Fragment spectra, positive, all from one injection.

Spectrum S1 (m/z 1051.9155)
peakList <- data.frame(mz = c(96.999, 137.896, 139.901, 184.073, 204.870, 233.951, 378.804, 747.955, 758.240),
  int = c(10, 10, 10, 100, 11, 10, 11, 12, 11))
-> Tentative composition C63H124N2O7P+.

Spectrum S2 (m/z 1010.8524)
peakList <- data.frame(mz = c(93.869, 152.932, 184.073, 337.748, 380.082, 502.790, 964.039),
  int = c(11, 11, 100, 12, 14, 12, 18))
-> Tentative composition C60H117NO8P+. Confidence 0.72.

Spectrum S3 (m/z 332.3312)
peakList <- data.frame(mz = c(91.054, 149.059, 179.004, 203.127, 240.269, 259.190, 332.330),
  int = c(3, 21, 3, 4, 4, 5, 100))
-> Composition C23H42N+; not identified further.

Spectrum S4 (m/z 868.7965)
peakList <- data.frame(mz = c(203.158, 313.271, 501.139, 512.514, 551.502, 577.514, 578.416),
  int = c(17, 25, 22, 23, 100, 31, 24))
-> C53H106NO7+; most likely C53H102O7 as [M+NH4]+. No structure assigned. Confidence 0.72.
Chance of each structure for C53H102O7 [M+NH4]+: CCCCCCCCCCCCCCCC(=O)OCC(CO)OC(=O)CCCCCCCCCCC(CCCCCC)OC(=O)CCCCCCCCCCCCCCC (17%) | none of these (83%)

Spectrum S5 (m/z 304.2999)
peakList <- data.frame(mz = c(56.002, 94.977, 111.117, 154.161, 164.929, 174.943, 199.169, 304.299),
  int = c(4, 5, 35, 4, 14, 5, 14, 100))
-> Composition C21H38N+; not identified further. A better scan would help confirm this.

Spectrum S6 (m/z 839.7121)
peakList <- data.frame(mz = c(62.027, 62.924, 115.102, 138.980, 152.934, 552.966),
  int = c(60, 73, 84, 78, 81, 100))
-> Tentative composition C52H96NaO6+. Another ion of the same compound would help confirm this. Much of the strong signal is not assigned to this ion.

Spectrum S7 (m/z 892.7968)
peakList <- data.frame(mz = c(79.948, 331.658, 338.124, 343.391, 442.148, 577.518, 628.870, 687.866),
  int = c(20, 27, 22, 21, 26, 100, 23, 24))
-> Tentative composition C55H106NO7+.

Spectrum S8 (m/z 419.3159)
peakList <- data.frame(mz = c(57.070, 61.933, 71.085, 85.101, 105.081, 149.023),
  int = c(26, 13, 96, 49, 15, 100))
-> Candidate ion formulas, none certain: C26H43O4+ (score 0.87, explains 81%). If right, neutral C26H42O4, [M+H]+. Assuming C26H43O4+: fragments: 149.023 C8H5O3+, 85.101 C6H13+, 71.085 C5H11+, 57.070 C4H9+. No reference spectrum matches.

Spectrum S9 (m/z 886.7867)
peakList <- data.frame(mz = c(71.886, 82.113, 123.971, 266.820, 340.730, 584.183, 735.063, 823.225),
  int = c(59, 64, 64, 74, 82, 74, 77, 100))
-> Tentative composition C56H104NO6+. Much of the strong signal is not assigned to this ion.

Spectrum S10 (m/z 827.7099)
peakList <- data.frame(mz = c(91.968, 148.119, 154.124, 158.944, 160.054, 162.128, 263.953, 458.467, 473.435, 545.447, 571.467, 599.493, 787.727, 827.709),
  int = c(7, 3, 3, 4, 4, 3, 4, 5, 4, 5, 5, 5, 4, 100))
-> Composition C51H96NaO6+; not identified further. Another ion of the same compound would help confirm this.

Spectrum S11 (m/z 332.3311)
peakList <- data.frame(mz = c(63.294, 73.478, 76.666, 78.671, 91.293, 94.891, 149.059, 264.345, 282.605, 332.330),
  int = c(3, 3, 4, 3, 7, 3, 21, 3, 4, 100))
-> Composition C23H42N+; not identified further. A better scan would help confirm this.

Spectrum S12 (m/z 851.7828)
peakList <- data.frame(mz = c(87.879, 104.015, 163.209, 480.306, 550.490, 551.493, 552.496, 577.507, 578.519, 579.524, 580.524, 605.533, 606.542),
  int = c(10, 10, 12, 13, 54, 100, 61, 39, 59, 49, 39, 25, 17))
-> Tentative composition C52H103N2O6+. Another ion of the same compound would help confirm this.

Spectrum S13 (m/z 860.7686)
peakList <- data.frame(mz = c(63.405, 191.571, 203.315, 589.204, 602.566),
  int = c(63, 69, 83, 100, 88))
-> Composition C54H102NO6+; not identified further. A better scan would help confirm this. Much of the strong signal is not assigned to this ion.

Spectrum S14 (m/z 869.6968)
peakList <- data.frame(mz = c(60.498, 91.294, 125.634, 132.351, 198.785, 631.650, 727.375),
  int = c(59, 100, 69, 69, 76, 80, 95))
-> Tentative composition C53H98KO6+. Another ion of the same compound would help confirm this. Much of the strong signal is not assigned to this ion.

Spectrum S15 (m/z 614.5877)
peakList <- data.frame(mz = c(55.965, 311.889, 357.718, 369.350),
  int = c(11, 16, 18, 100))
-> [M+NH4]+ of C41H72O2; a weak lead is Cholesteryl Myristate, CCCCCCCCCCCCCC(=O)OC1CCC2(C)C(=CCC3C2CCC2(C)C(C(C)CCCC(C)C)CCC32)C1 or something close to it. Confidence 0.67.
Chance of each structure for C41H72O2 [M+NH4]+: Cholesteryl Myristate, CCCCCCCCCCCCCC(=O)OC1CCC2(C)C(=CCC3C2CCC2(C)C(C(C)CCCC(C)C)CCC32)C1 (67%) | CCCCCCCCCCCCCC(=O)OC1CCC2(C)C(=CCC3C2CCC2(C)C(CCCCCCCC)CCC32)C1 (7%) | CCCCCCCCCCCC(=O)OC1CCC2(C)C(=CCC3C2CCC2(C)C(C(C)CCC(CC)C(C)C)CCC32)C1 (6%) | CCCCCCCCCCCCC(=O)OC1CCC2(C)C(=CCC3C2CCC2(C)C(C(C)CCC(C)C(C)C)CCC32)C1 (5%) | none of these (15%)

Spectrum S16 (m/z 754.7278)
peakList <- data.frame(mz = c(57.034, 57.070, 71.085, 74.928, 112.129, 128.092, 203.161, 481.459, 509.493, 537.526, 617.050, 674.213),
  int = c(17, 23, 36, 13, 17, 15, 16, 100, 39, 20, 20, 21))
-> Fragments: 509.493 C33H65O3+, 481.459 C31H61O3+, 71.085 C5H11+, 57.070 C4H9+. Tentative composition C47H96NO5+.

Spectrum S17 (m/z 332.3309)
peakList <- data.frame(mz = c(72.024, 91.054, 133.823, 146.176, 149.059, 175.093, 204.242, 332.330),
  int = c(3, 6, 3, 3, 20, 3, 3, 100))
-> Composition C23H42N+; not identified further. A better scan would help confirm this.

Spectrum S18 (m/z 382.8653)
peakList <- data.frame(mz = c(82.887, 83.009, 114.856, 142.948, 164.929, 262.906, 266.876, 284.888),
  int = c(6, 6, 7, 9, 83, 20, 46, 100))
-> Likely inorganic or metal-containing ion. Confidence 0.80.

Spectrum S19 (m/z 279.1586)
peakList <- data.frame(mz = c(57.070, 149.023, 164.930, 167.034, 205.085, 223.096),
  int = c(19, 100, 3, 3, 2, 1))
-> Peaks explained: 149.023 C8H5O3+, 57.070 C4H9+. [M+H]+ of C16H22O4; a weak lead is Dibutyl phthalate, CCCCOC(=O)c1ccccc1C(=O)OCCCC or something close to it. Confidence 0.55.
Chance of each structure for C16H22O4 [M+H]+: Dibutyl phthalate, CCCCOC(=O)c1ccccc1C(=O)OCCCC (55%) | Diisobutyl phthalate, CC(C)COC(=O)c1ccccc1C(=O)OCC(C)C (11%) | none of these (34%)

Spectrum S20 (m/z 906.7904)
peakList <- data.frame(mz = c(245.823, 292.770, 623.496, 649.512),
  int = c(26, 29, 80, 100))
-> Tentative composition C59H104NO5+. Another ion of the same compound would help confirm this.

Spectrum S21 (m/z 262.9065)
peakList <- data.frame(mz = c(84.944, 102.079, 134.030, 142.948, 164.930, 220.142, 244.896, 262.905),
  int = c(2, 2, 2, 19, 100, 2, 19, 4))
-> Likely inorganic or metal-containing ion. Confidence 0.80.

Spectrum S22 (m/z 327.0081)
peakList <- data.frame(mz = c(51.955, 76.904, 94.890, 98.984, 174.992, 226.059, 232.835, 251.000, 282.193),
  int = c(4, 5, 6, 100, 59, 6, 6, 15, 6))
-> Tentative composition C9H19Cl3O4P+. Confidence 0.80.
Chance of each structure for C9H18Cl3O4P [M+H]+: Tris(2-chloropropyl) phosphate, CC(Cl)COP(=O)(OCC(C)Cl)OCC(C)Cl (38%) | Tris(1-chloro-2-propyl)phosphate, CC(CCl)OP(=O)(OC(C)CCl)OC(C)CCl (17%) | bis(1-chloropropan-2-yl) 2-chloropropyl phosphate, CC(Cl)COP(=O)(OC(C)CCl)OC(C)CCl (6%) | 1-chloropropan-2-yl bis(2-chloropropyl) phosphate, CC(Cl)COP(=O)(OCC(C)Cl)OC(C)CCl (4%) | Tris(3-chloropropyl) phosphate, O=P(OCCCCl)(OCCCCl)OCCCCl (4%) | none of these (31%)

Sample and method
Sample origin: Homo sapiens
Mass spectrometer: Thermo Q Exactive Orbitrap
Sample: strain: CWR22res; genotype: THEM6 overexpression; material: prostate cancer cells; extract: butanol-methanol 1:1; condition: CWR22res_T6_OE; chromatography: Reversed phase; Acquity CSH C18 (100 x 2.1mm, 1.7um)
Data set: THEM6-mediated lipid remodelling sustains stress resistance in cancer (Part 3)
Repository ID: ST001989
